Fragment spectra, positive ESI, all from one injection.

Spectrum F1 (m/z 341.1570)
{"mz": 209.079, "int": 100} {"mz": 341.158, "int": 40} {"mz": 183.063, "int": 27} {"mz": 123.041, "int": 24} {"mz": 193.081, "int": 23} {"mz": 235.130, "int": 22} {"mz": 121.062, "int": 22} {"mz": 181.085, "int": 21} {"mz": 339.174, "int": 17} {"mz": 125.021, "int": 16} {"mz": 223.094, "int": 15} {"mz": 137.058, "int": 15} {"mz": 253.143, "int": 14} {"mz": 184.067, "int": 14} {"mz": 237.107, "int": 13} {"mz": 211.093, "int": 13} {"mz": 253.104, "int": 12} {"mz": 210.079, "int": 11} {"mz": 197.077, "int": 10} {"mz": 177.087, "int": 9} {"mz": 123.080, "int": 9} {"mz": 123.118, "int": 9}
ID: Tentative composition C15H26NaO7+. Another ion of the same compound would help confirm this. (p = 0.87). tR 770 s.
Peak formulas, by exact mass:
- 121.062 C6H10NaO+
- 123.080 C8H11O+
- 125.021 C4H6NaO3+
- 137.058 C6H10NaO2+
- 181.085 C10H13O3+
- 183.063 C7H12NaO4+
- 197.077 C8H14NaO4+
- 223.094 C10H16NaO4+
- 235.130 C12H20NaO3+
- 253.104 C11H18NaO5+ (loss of C4H8O2)
- 253.143 C14H21O4+ (loss of CH5NaO3)
- 341.158 precursor

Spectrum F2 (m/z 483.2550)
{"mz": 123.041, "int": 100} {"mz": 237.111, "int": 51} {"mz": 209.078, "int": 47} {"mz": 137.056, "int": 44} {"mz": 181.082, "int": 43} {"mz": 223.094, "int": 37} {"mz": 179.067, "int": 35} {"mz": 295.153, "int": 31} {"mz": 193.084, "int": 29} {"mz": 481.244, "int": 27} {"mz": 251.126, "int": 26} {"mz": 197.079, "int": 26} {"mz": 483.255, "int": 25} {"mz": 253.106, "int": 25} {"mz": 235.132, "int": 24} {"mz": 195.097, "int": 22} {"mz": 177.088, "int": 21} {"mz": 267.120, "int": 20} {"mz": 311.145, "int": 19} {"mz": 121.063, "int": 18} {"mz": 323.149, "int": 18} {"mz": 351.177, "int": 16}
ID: Tentative composition C23H40NaO9+. This scan alone may not settle the call. (p = 0.72). tR 771 s.
Peak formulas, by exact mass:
- 121.063 C6H10NaO+
- 137.056 C6H10NaO2+
- 177.088 C9H14NaO2+
- 179.067 C8H12NaO3+
- 181.082 C8H14NaO3+
- 193.084 C9H14NaO3+
- 197.079 C8H14NaO4+
- 209.078 C9H14NaO4+
- 223.094 C10H16NaO4+
- 235.132 C14H19O3+
- 237.111 C13H17O4+
- 251.126 C12H20NaO4+
- 253.106 C13H17O5+
- 267.120 C12H20NaO5+
- 295.153 C16H23O5+
- 311.145 C14H24NaO6+
- 351.177 C17H28NaO6+
- 483.255 precursor

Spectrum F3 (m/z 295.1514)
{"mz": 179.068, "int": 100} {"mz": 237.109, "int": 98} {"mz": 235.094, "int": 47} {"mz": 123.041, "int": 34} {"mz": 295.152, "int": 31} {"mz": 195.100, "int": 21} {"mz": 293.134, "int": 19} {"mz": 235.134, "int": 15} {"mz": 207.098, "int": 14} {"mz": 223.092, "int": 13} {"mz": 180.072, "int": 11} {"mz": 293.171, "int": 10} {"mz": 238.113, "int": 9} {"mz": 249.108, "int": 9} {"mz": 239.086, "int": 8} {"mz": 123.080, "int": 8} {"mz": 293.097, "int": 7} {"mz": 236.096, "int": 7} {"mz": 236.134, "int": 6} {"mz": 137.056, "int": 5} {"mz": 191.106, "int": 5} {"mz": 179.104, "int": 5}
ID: Tentative composition C14H24NaO5+. (p = 0.80). tR 774 s.
Peak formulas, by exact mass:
- 123.080 C8H11O+
- 179.068 C8H12NaO3+
- 179.104 C9H16NaO2+
- 191.106 C12H15O2+
- 207.098 C10H16NaO3+ (loss of C4H8O2)
- 235.094 C11H16NaO4+ (loss of C3H8O)
- 237.109 C11H18NaO4+ (loss of C3H6O)
- 295.152 precursor
Candidates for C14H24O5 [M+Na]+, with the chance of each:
- 1,2-bis[(4S)-2,2-dimethyl-1,3-dioxolan-4-yl]but-3-en-2-ol, C=CC(O)(CC1COC(C)(C)O1)C1COC(C)(C)O1, p=16%
- none of these, p=84%

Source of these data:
Study organism: Homo sapiens
Acquired on: maXis
Preparation in this study: Ethanol extraction of food, fecal and plasma samples; C18 reversed-phase UHPLC, positive polarity, Bruker maXis Impact qTOF LC-MS/MS.
Extract: ethanol
Material: blackberries
Method: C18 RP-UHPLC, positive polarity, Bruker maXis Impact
Title: CIAO C18-LC-MS/MS Positive Polarity
Repository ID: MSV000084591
